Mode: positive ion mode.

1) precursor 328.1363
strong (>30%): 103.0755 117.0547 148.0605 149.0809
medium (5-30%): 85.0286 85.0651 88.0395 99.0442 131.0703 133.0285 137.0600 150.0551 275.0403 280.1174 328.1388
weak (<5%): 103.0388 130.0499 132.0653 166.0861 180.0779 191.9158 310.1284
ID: Low-mass fragments fit 131.0703 C6H11O3+, 117.0547 C5H9O3+, 103.0755 C5H11O2+, 99.0442 C5H7O2+, 88.0395 C3H6NO2+, 85.0651 C5H9O+, 85.0286 C4H5O2+. Ranked ion formulas (unconfirmed): C13H23NNaO7+ 0.17. tR 0.5 min.

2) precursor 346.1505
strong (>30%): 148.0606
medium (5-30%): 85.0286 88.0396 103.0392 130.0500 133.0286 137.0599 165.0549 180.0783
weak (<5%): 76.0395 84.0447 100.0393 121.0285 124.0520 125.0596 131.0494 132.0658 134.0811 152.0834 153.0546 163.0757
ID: Best ion formula, uncertain: C15H24NO8+. Another ion of the same compound would help confirm this. tR 0.5 min.
Fragment ions: 85.0286: C4H5O2+ | 88.0396: C3H6NO2+ | 103.0392: C4H7O3+ | 130.0500: C5H8NO3+ | 133.0286: C8H5O2+ | 137.0599: C8H9O2+ | 148.0606: C5H10NO4+ | 153.0546: C8H9O3+ | 165.0549: C9H9O3+ | 180.0783: C10H12O3+•

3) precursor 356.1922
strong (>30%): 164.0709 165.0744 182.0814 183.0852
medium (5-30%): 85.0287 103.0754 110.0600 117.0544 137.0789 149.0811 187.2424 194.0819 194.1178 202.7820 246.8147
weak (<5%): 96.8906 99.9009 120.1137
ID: Low-mass fragments fit 149.0811 C6H13O4+, 117.0544 C5H9O3+, 110.0600 C6H8NO+, 103.0754 C5H11O2+, 85.0287 C4H5O2+. tR 0.6 min.

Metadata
Species: Cucumis melo (melon)
Mass spectrometer: Q Exactive
Sample: time: 5 days; material: leaves; treatment: Bacillus subtilis 3610 alone
Project: bacterized leaves
Tags: Leaves changes after bacterization
MassIVE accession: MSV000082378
